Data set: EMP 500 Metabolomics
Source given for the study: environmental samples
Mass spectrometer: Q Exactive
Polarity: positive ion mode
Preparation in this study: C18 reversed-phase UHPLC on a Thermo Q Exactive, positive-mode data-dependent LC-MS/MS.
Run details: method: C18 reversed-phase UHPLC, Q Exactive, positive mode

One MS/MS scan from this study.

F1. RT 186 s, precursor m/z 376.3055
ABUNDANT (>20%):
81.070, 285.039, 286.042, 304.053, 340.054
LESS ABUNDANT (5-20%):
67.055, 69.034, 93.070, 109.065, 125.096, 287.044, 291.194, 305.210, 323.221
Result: Tentative composition C20H42NO5+. This ion alone may not settle the call. Some main peaks are unassigned, so the spectrum may be mixed.
